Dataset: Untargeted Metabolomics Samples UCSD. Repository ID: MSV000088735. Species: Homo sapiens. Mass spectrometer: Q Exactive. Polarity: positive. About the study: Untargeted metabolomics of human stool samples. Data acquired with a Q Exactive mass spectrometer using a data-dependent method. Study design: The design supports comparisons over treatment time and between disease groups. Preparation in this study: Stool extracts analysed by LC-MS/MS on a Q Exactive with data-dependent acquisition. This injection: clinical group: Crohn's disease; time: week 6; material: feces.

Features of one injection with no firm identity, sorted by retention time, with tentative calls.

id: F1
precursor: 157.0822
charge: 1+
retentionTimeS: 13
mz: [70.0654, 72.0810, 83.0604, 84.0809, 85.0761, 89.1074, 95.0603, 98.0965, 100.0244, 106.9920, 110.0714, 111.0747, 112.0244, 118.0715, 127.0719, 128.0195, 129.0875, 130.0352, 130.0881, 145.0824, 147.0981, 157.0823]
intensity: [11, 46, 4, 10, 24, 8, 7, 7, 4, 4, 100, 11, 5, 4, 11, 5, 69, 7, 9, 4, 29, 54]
Mass differences fit CO to 129.0875, CH2O to 127.0719. No formula scored well. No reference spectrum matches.

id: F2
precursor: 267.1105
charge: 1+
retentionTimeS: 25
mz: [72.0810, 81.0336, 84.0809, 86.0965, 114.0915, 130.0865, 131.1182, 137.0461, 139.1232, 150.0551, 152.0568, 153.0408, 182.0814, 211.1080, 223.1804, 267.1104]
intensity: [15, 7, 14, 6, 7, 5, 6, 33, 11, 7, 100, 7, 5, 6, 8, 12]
Low-mass fragments fit 139.1232 C8H15N2+, 137.0461 C5H5N4O+, 131.1182 C6H15N2O+, 130.0865 C6H12NO2+, 114.0915 C6H12NO+, 86.0965 C5H12N+, 84.0809 C5H10N+, 81.0336 C5H5O+, 72.0810 C4H10N+. No formula scored well. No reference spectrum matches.

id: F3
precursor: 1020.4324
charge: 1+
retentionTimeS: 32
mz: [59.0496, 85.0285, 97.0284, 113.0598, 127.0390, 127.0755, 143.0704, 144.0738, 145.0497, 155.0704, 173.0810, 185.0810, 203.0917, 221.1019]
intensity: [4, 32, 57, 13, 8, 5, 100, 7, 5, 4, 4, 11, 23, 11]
Low-mass fragments fit 145.0497 C6H9O4+, 143.0704 C7H11O3+, 127.0390 C6H7O3+, 113.0598 C6H9O2+, 97.0284 C5H5O2+, 85.0285 C4H5O2+. No formula scored well. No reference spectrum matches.

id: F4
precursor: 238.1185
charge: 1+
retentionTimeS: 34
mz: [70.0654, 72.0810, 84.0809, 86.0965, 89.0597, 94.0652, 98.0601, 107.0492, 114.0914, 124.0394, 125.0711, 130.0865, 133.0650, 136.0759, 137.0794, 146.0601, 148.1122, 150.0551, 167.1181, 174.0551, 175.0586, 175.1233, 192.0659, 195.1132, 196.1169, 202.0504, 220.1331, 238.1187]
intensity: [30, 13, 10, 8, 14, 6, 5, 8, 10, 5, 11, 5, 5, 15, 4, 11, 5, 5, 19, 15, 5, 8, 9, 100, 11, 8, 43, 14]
Tentative composition C11H16N3O3+. A better scan would help confirm this.
Peaks:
  70.0654 C4H8N+ loss of C7H8N2O3
  72.0810 C4H10N+ loss of C7H6N2O3
  84.0809 C5H10N+ loss of C6H6N2O3
  86.0965 C5H12N+ loss of C6H4N2O3
  94.0652 C6H8N+ loss of C5H8N2O3
  98.0601 C5H8NO+ loss of C6H8N2O2
  107.0492 C7H7O+ loss of C4H9N3O2
  114.0914 C6H12NO+ loss of C5H4N2O2
  124.0394 C6H6NO2+ loss of C5H10N2O
  125.0711 C6H9N2O+ loss of C5H7NO2
  130.0865 C6H12NO2+ loss of C5H4N2O
  133.0650 C9H9O+ loss of C2H7N3O2
  136.0759 C8H10NO+ loss of C3H6N2O2
  146.0601 C9H8NO+ loss of C2H8N2O2
  148.1122 C10H14N+ loss of CH2N2O3
  150.0551 C8H8NO2+ loss of C3H8N2O
  167.1181 C9H15N2O+ loss of C2HNO2
  174.0551 C10H8NO2+ loss of CH8N2O
  192.0659 C10H10NO3+ loss of CH6N2
  195.1132 C10H15N2O2+ loss of HNCO
  238.1187 C11H16N3O3+ precursor

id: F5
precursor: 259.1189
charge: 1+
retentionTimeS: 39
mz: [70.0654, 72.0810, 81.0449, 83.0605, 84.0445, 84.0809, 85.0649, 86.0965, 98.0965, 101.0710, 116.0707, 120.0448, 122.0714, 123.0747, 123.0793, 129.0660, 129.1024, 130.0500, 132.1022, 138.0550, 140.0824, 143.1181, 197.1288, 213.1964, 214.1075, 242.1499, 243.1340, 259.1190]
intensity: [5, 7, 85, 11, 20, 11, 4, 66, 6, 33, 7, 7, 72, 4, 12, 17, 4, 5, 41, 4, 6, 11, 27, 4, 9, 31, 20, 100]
Low-mass fragments fit 143.1181 C7H15N2O+, 122.0714 C6H8N3+, 101.0710 C4H9N2O+, 98.0965 C6H12N+, 86.0965 C5H12N+, 85.0649 C5H9O+, 84.0809 C5H10N+, 84.0445 C4H6NO+, 83.0605 C4H7N2+, 81.0449 C4H5N2+, 72.0810 C4H10N+, 70.0654 C4H8N+. Commonly read as 86.0965 (leucine or isoleucine immonium), 84.0445 (glutamate or glutamine fragment), though other structures fit. Candidate ion formulas, none certain: C13H15N4O2+ (score 0.41, explains 80%). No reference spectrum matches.

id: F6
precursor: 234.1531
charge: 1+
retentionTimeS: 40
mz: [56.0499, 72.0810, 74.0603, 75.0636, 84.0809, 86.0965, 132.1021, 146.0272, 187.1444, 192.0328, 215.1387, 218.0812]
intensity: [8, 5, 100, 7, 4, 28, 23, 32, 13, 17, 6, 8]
C10H21N2O4+; most likely C10H20N2O4 as [M+H]+. No structure assigned. Class: Carboxylic acids and derivatives. What was isolated is the M+1 isotope of that ion.

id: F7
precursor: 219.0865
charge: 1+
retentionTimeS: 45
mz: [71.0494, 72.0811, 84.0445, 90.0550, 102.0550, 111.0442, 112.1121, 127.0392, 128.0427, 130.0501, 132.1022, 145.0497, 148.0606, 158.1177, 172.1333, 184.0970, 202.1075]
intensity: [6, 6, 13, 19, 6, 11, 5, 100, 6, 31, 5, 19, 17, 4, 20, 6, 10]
Tentative composition C9H15O6+.
Peaks:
  71.0494 C4H7O+ loss of C5H8O5
  111.0442 C6H7O2+ loss of C3H8O4
  127.0392 C6H7O3+ loss of C3H8O3
  145.0497 C6H9O4+ loss of C3H6O2

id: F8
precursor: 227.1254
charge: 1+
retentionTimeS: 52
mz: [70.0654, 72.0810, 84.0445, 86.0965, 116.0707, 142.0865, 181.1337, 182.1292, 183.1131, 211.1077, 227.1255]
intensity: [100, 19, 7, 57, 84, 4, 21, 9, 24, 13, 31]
Low-mass fragments fit 86.0965 C5H12N+, 72.0810 C4H10N+, 70.0654 C4H8N+. Commonly read as 86.0965 (leucine or isoleucine immonium), 70.0654 (proline immonium), though other structures fit. No formula scored well. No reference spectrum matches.

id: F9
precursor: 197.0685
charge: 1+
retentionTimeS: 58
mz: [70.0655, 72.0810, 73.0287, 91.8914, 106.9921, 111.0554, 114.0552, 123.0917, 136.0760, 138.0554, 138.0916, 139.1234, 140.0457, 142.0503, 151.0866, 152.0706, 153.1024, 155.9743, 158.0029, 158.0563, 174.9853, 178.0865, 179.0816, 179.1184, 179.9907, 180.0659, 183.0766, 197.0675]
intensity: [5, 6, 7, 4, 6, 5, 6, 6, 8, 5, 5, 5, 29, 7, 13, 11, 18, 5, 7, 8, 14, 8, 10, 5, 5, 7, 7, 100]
Ion formula C10H10N2NaO+; adduct and structure open. Another ion of the same compound would help confirm this.

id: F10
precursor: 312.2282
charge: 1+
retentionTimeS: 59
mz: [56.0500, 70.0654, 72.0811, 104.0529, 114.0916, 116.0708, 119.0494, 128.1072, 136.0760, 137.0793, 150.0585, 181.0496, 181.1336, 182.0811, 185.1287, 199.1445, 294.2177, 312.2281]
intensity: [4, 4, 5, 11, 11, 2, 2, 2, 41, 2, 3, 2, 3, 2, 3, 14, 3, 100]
Tentative composition C16H30N3O3+.
Peaks:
  56.0500 C3H6N+
  70.0654 C4H8N+
  72.0811 C4H10N+
  114.0916 C6H12NO+ loss of C10H18N2O2
  116.0708 C5H10NO2+ loss of C11H20N2O
  119.0494 C8H7O+ loss of C8H23N3O2
  128.1072 C7H14NO+ loss of C9H16N2O2
  136.0760 C8H10NO+ loss of C8H20N2O2
  181.1336 C10H17N2O+ loss of C6H13NO2
  182.0811 C9H12NO3+ loss of C7H18N2
  185.1287 C9H17N2O2+ loss of C7H13NO
  199.1445 C10H19N2O2+ loss of C6H11NO
  294.2177 C16H28N3O2+ loss of H2O
  312.2281 C16H30N3O3+ precursor

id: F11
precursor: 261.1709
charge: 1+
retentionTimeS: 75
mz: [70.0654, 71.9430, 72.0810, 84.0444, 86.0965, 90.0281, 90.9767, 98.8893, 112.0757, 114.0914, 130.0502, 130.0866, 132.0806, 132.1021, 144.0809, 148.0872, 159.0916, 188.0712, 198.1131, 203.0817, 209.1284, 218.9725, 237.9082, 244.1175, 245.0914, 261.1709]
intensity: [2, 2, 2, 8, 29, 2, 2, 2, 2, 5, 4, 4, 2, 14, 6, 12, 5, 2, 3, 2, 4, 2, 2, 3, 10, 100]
Tentative composition C14H21N4O+.
Peaks:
  70.0654 C4H8N+ loss of C10H13N3O
  72.0810 C4H10N+ loss of C10H11N3O
  84.0444 C4H6NO+ loss of C10H15N3
  86.0965 C5H12N+ loss of C9H9N3O
  112.0757 C6H10NO+ loss of C8H11N3
  114.0914 C6H12NO+ loss of C8H9N3
  132.0806 C9H10N+ loss of C5H11N3O
  144.0809 C10H10N+ loss of C4H11N3O
  148.0872 C8H10N3+ loss of C6H11NO
  159.0916 C10H11N2+ loss of C4H10N2O
  261.1709 C14H21N4O+ precursor

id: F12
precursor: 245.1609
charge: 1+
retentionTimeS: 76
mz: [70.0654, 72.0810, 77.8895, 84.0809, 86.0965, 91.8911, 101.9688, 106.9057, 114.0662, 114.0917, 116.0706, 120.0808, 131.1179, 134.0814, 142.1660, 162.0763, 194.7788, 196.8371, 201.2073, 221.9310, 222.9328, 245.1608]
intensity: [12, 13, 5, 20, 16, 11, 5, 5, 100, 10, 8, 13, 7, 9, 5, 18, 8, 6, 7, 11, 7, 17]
Tentative composition C10H21N4O3+.
Peaks:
  70.0654 C4H8N+ loss of C6H13N3O3
  72.0810 C4H10N+ loss of C6H11N3O3
  84.0809 C5H10N+ loss of C5H11N3O3
  86.0965 C5H12N+ loss of C5H9N3O3
  114.0662 C4H8N3O+ loss of C6H13NO2
  114.0917 C6H12NO+ loss of C4H9N3O2
  120.0808 C8H10N+ loss of C2H11N3O3
  131.1179 C6H15N2O+ loss of C4H6N2O2
  134.0814 C5H12NO3+ loss of C5H9N3
  245.1608 C10H21N4O3+ precursor

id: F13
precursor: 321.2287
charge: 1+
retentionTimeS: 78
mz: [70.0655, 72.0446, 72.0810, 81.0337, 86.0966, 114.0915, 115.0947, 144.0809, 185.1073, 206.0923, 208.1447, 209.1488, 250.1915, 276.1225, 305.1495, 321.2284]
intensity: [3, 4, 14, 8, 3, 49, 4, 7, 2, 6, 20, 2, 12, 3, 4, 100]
Low-mass fragments fit 144.0809 C10H10N+, 114.0915 C6H12NO+, 86.0966 C5H12N+, 81.0337 C5H5O+, 72.0810 C4H10N+, 72.0446 C3H6NO+, 70.0655 C4H8N+. Candidate ion formulas, none certain: C17H29N4O2+ (score 0.24, explains 71%). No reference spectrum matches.

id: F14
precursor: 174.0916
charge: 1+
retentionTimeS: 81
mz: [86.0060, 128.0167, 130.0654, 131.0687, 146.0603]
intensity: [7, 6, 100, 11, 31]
C11H12NO+; most likely C11H11NO as [M+H]+. No structure assigned.
Peaks:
  130.0654 C9H8N+ loss of C2H4O
  146.0603 C9H8NO+ loss of C2H4
Chance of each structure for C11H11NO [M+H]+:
  3-(1H-indol-3-yl)propanal, O=CCCc1c[nH]c2ccccc12 0.17
  other 0.83

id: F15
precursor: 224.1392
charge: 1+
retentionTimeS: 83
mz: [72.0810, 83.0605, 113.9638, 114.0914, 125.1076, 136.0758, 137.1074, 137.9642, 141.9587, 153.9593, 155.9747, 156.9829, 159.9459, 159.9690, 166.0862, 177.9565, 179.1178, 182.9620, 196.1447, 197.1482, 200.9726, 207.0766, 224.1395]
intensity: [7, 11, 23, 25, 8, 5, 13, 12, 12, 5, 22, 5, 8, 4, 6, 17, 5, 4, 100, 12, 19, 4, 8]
Tentative composition C11H18N3O2+.
Peaks:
  72.0810 C4H10N+ loss of C7H8N2O2
  83.0605 C4H7N2+ loss of C7H11NO2
  114.0914 C6H12NO+ loss of C5H6N2O
  125.1076 C7H13N2+ loss of C4H5NO2
  136.0758 C8H10NO+ loss of C3H8N2O
  137.1074 C8H13N2+ loss of C3H5NO2
  166.0862 C9H12NO2+ loss of C2H6N2
  179.1178 C10H15N2O+ loss of CH3NO
  196.1447 C10H18N3O+ loss of CO
  224.1395 C11H18N3O2+ precursor
